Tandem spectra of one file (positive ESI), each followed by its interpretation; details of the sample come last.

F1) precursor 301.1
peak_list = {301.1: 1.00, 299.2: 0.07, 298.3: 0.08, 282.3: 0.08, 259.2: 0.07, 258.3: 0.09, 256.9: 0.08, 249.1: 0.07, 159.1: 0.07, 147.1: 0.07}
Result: Tentative composition C16H22NaO4+. Another ion of the same compound would help confirm this. Observed at 6.3 min.

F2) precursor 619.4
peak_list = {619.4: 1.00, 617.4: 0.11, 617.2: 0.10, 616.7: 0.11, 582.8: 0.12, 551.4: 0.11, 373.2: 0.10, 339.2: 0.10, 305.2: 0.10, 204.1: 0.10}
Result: Tentative composition C31H64NaO10+. Another ion of the same compound would help confirm this. Observed at 6.6 min.

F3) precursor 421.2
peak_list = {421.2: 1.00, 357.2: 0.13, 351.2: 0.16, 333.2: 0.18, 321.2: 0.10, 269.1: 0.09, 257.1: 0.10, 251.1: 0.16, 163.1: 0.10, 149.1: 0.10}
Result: Tentative composition C18H39NaO7P+. This scan alone may not settle the call. Observed at 5.9 min.

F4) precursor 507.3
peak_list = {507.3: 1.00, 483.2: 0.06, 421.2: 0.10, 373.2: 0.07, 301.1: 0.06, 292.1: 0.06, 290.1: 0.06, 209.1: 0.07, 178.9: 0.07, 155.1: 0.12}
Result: Tentative composition C29H47O7+. This scan alone may not settle the call. Observed at 6.5 min.

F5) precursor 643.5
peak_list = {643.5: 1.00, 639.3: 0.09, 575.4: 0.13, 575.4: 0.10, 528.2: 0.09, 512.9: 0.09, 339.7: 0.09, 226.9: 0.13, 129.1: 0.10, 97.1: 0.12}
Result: Tentative composition C34H68NaO9+. Another ion of the same compound would help confirm this. Observed at 6.8 min.

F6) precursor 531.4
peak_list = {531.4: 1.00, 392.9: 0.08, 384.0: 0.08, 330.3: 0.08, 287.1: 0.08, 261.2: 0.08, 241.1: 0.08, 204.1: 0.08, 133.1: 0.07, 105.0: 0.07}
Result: Tentative composition C27H56NaO8+. Another ion of the same compound would help confirm this. Observed at 6.6 min.

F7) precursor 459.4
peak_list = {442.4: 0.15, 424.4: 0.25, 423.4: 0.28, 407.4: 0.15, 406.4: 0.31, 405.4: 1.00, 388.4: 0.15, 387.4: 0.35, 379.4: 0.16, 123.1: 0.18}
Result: Tentative composition C28H59O4+. Observed at 8.7 min.

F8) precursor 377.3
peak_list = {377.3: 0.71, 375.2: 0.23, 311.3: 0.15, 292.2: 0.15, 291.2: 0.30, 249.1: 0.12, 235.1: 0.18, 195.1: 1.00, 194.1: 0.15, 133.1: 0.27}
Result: Tentative composition C21H45O5+. Observed at 6.9 min.

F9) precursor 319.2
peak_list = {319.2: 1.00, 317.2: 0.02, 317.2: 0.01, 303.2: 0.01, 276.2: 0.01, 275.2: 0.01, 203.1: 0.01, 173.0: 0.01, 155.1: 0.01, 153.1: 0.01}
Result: Tentative composition C20H31O3+. This scan alone may not settle the call. Observed at 6.5 min.

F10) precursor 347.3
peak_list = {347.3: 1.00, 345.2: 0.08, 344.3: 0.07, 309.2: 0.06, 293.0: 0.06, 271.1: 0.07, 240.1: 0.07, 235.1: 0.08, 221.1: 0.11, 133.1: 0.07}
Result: Tentative composition C22H35O3+. Another ion of the same compound would help confirm this. Observed at 7.7 min.

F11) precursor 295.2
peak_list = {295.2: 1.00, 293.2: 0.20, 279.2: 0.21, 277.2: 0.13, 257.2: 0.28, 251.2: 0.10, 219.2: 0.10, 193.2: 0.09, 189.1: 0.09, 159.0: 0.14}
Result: Tentative composition C18H24NaO2+. Another ion of the same compound would help confirm this. Observed at 4.1 min.

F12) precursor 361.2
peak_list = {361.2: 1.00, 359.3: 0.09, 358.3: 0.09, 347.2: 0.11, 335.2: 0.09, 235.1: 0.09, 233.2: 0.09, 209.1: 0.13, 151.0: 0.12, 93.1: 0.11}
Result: Tentative composition C22H33O4+. This scan alone may not settle the call. Observed at 5.9 min.

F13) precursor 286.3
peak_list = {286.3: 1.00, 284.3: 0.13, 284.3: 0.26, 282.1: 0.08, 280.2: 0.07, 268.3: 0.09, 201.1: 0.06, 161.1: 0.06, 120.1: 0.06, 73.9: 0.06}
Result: Tentative composition C18H40NO+. This scan alone may not settle the call. Observed at 8.5 min.

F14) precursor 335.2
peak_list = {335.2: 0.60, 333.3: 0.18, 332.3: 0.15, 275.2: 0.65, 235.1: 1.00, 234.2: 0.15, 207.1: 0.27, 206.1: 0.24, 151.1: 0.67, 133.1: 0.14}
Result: Tentative composition C18H32NaO4+. Another ion of the same compound would help confirm this. (p = 0.66). Observed at 7.0 min.

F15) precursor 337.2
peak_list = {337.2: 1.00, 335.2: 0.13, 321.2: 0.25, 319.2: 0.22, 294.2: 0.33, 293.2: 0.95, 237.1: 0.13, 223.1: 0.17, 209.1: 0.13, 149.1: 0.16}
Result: Tentative composition C20H33O4+. This scan alone may not settle the call. (p = 0.79). Observed at 7.3 min.

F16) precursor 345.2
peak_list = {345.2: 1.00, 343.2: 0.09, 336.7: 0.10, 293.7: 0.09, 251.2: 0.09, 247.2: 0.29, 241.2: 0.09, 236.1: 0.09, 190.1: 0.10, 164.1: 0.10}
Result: Tentative composition C22H33O3+. This scan alone may not settle the call. Observed at 7.9 min.

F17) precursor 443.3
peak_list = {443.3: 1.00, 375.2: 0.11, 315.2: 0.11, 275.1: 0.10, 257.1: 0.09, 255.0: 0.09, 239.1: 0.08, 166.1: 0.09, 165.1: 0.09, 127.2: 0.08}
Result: The ion is C23H48NaO6+. Another ion of the same compound would help confirm this. Observed at 6.6 min.

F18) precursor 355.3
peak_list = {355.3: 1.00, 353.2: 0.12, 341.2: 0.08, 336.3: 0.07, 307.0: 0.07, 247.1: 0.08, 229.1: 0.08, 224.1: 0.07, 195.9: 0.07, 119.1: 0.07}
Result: Tentative composition C21H39O4+. This scan alone may not settle the call. Observed at 6.6 min.

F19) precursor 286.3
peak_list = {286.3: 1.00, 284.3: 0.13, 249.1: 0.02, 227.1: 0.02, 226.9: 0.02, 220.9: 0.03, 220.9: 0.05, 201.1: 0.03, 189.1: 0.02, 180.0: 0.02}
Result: Tentative composition C18H40NO+. This scan alone may not settle the call. Observed at 7.1 min.

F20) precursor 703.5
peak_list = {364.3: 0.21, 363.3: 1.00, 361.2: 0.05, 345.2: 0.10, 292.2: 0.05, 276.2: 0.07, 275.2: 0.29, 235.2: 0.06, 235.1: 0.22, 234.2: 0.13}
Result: Tentative composition C40H72NaO8+. Another ion of the same compound would help confirm this. (p = 0.75). Observed at 8.0 min.

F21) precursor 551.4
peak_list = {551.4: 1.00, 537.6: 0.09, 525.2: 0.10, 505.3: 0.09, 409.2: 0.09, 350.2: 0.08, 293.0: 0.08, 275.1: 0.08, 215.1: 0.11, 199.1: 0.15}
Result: Tentative composition C29H52NaO8+. Another ion of the same compound would help confirm this. Observed at 6.4 min.

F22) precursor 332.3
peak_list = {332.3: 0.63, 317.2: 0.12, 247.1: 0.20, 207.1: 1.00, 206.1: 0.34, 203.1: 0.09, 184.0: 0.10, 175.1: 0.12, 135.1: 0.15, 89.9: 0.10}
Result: Tentative composition C23H42N+. This scan alone may not settle the call. Observed at 6.1 min.

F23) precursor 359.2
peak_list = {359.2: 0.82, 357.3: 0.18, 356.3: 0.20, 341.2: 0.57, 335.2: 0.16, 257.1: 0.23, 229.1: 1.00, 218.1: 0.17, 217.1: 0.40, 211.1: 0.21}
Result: The ion is C20H32NaO4+. This scan alone may not settle the call. Observed at 6.6 min.

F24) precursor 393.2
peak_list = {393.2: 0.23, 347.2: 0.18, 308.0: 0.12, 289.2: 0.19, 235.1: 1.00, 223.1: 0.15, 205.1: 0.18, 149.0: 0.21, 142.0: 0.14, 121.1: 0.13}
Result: Tentative composition C20H34NaO6+. This scan alone may not settle the call. Observed at 5.1 min.

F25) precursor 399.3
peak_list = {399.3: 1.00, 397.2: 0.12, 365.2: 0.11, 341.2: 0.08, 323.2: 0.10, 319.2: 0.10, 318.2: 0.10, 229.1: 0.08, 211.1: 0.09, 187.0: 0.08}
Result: Tentative composition C21H44NaO5+. Another ion of the same compound would help confirm this. Observed at 6.6 min.

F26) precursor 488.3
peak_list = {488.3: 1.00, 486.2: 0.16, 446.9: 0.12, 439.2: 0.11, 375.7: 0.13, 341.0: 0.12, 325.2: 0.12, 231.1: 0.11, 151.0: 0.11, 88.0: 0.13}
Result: Tentative composition C26H43NNaO6+. This scan alone may not settle the call. Observed at 3.2 min.

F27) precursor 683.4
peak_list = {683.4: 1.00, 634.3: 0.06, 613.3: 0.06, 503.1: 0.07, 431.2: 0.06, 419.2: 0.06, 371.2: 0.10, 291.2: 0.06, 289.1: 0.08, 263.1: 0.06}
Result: Tentative composition C35H64NaO11+. Another ion of the same compound would help confirm this. Observed at 6.3 min.

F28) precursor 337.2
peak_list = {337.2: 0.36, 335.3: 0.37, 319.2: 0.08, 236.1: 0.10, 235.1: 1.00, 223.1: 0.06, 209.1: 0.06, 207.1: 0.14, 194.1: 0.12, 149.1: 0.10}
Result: Tentatively the lipid FA 18:1;O2 (C18H34O4, [M+Na]+). This scan alone may not settle the call. (p = 0.50). Observed at 7.8 min.

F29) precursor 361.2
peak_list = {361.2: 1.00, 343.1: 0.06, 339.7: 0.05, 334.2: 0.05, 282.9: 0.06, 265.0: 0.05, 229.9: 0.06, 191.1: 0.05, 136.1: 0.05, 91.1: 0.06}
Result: Tentative composition C20H34NaO4+. This scan alone may not settle the call. Observed at 7.3 min.

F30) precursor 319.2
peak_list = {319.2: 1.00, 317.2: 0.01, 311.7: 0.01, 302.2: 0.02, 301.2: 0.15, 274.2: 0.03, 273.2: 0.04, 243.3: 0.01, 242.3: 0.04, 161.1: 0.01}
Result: Tentative composition C20H31O3+. (p = 0.84). Observed at 5.6 min.

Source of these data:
Organism: Cyanobacteria
MS platform: maXis
Preparation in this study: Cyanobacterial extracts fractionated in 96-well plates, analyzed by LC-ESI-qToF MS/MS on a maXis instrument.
Method: LC-ESI-qToF MS/MS, maXis
Project: Cyanobacteria
